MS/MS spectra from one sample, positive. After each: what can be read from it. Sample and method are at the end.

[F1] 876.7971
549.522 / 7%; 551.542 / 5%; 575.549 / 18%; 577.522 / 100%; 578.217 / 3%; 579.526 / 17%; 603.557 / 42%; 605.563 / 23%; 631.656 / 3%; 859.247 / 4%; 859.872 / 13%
Ion formula C55H106NO6+; adduct and structure open. A better scan would help confirm this. Retention time: 72.4 min.

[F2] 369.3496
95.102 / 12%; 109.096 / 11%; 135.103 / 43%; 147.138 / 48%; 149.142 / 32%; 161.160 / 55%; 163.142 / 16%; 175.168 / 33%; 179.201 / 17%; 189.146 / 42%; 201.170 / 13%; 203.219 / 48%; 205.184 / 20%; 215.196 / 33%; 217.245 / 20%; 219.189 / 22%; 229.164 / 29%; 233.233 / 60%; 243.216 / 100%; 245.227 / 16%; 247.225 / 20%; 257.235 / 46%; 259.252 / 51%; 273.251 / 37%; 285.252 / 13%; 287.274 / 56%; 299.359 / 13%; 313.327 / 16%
Ion formula C27H45+; adduct and structure open. A better scan would help confirm this. Much of the strong signal is not assigned to this ion. Retention time: 72.4 min.

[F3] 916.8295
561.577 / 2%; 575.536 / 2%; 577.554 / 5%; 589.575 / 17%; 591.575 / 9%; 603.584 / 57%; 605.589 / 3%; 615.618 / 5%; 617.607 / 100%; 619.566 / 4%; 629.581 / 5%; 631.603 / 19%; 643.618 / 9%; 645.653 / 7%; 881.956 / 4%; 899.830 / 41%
Ion formula probably C58H110NO6+. A better scan would help confirm this. Estimated probability 0.78. Retention time: 72.5 min.
Annotated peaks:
577.554 C38H73O3+
631.603 C42H79O3+
643.618 C40H83O5+
645.653 C44H85O2+
899.830 C58H109NO5+•

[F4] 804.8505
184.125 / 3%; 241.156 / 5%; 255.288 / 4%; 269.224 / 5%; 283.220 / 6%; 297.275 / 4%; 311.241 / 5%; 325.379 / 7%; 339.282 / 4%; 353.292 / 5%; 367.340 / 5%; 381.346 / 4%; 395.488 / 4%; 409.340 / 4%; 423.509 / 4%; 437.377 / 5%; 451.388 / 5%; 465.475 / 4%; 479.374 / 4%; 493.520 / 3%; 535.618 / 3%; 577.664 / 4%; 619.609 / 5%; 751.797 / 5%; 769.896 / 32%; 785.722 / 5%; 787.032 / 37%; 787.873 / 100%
Ion formula probably C54H110NO2+. A better scan would help confirm this. Much of the strong signal is not assigned to this ion. Retention time: 72.5 min.

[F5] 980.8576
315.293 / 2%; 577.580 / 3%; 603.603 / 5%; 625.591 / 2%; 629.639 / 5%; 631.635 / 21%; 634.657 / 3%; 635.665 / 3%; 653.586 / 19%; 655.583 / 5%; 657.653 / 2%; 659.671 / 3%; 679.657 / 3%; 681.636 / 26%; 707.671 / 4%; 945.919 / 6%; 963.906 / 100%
Ion formula probably C63H114NO6+. Much of the strong signal is not assigned to this ion. Retention time: 72.5 min.

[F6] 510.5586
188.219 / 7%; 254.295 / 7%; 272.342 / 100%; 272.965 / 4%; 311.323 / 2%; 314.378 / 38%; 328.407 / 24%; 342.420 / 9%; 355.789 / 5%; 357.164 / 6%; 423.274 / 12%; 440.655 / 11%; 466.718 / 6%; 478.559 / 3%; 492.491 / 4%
Ion formula C34H72NO+; adduct and structure open. A better scan would help confirm this. Retention time: 72.6 min.

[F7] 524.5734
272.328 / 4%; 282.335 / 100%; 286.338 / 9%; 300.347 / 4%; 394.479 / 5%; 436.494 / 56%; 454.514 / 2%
Ion formula C35H74NO+; adduct and structure open. A better scan would help confirm this. Much of the strong signal is not assigned to this ion. Retention time: 72.7 min.

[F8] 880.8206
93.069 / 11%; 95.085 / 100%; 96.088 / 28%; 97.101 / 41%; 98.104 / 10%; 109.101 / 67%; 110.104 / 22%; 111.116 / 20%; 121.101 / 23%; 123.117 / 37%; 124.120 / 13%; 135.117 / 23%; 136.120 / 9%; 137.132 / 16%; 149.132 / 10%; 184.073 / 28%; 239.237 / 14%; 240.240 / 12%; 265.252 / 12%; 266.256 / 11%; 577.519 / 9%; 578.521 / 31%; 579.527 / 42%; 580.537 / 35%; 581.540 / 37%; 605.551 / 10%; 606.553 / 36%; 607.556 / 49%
Fragments with one fitting formula: 149.132 C11H17+, 137.132 C10H17+, 135.117 C10H15+, 123.117 C9H15+, 121.101 C9H13+, 111.116 C8H15+, 109.101 C8H13+, 97.101 C7H13+, 95.085 C7H11+, 93.069 C7H9+. Retention time: 72.7 min.

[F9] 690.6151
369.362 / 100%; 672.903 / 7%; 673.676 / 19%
Ion formula probably C47H80NO2+. A better scan would help confirm this. Retention time: 72.8 min.

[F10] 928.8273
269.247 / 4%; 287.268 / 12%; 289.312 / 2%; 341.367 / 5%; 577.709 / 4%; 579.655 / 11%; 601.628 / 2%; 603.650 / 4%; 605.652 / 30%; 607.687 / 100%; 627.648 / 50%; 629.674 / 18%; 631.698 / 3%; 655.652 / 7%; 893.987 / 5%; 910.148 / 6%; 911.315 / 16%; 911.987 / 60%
Ion formula probably C59H110NO6+. Retention time: 72.8 min.

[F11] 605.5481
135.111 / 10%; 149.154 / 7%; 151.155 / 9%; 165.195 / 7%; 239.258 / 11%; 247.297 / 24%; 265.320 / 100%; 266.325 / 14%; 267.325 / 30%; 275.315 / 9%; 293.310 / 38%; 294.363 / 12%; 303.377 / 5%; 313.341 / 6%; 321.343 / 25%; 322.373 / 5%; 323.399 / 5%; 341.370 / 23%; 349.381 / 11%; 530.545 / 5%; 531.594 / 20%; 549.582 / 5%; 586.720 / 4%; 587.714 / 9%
Ion formula C39H73O4+; adduct and structure open. A better scan would help confirm this. Retention time: 72.8 min.

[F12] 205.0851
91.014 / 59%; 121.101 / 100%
Ion formula probably C12H13O3+. A better scan would help confirm this. Estimated probability 0.87. Retention time: 72.8 min.
Annotated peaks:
121.101 C9H13+ (loss of C3O3)
Possible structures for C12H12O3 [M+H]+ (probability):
3-but-3-en-1-ynyl-4,4-dimethoxycyclohexa-2,5-dien-1-one, C=CC#CC1=CC(=O)C=CC1(OC)OC, p=0.11
something else, p=0.89

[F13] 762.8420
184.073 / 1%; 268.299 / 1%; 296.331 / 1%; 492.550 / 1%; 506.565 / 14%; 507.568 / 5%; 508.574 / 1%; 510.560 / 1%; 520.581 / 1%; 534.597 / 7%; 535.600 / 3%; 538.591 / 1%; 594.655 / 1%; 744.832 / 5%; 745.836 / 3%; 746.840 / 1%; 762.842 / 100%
Tentatively hexadecyl-hydroxy-dioctadecylazanium, CCCCCCCCCCCCCCCCCC[N+](O)(CCCCCCCCCCCCCCCC)CCCCCCCCCCCCCCCCCC or a related isomer (C52H108NO, [M]+). Estimated probability 0.69. Retention time: 72.9 min.
Annotated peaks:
296.331 C20H42N+
492.550 C34H70N+
506.565 C35H72N+
510.560 C34H72NO+
534.597 C37H76N+
538.591 C36H76NO+
594.655 C40H84NO+
744.832 C52H106N+ (loss of H2O)
762.842 C52H108NO+ precursor
Possible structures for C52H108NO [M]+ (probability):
hexadecyl-hydroxy-dioctadecylazanium, CCCCCCCCCCCCCCCCCC[N+](O)(CCCCCCCCCCCCCCCC)CCCCCCCCCCCCCCCCCC, p=0.69
something else, p=0.31

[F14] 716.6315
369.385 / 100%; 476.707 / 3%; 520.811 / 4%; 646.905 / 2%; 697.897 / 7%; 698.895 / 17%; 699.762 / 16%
Ion formula probably C49H82NO2+. A better scan would help confirm this. Much of the strong signal is not assigned to this ion. Retention time: 73.0 min.

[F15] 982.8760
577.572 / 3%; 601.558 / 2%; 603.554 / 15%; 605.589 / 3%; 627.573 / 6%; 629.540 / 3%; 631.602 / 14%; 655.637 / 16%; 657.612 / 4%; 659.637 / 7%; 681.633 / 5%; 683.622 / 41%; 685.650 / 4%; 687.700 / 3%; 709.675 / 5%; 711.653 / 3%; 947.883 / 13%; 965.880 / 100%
Ion formula probably C63H116NO6+. Retention time: 73.0 min.

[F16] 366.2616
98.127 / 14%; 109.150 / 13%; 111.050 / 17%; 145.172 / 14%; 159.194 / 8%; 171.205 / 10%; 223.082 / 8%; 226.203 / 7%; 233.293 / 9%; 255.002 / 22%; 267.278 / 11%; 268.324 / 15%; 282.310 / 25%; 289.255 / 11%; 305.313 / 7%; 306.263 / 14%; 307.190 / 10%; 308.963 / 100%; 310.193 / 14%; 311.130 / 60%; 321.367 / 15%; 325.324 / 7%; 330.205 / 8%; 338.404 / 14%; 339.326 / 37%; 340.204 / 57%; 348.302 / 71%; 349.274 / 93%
Ion formula probably C21H36NO4+. A better scan would help confirm this. Retention time: 73.0 min.

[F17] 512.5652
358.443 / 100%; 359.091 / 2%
Ion formula probably C34H72NO+. What was isolated is the M+2 isotope of that ion. Retention time: 73.1 min.

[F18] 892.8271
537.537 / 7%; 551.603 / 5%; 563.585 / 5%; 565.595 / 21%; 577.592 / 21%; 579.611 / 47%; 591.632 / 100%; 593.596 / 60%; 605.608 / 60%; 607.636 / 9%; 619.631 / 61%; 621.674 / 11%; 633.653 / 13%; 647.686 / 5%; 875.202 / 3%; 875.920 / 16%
Ion formula probably C56H110NO6+. Estimated probability 0.56. Retention time: 73.1 min.
Annotated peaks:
577.592 C39H77O2+
607.636 C41H83O2+
633.653 C43H85O2+

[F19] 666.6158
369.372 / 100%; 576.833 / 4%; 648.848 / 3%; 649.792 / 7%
Probably CE 18:2, C45H76O2, as [M+NH4]+. A better scan would help confirm this. Estimated probability 0.88. Retention time: 73.3 min.
Annotated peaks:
369.372 C24H49O2+

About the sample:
Organism or sample type: Homo sapiens
Mass spectrometer: LTQ Orbitrap Velos
Extract: MPLEx chloroform phase (lipids)
Treatment: icMERS-CoV infection
Time: 12 h
Method: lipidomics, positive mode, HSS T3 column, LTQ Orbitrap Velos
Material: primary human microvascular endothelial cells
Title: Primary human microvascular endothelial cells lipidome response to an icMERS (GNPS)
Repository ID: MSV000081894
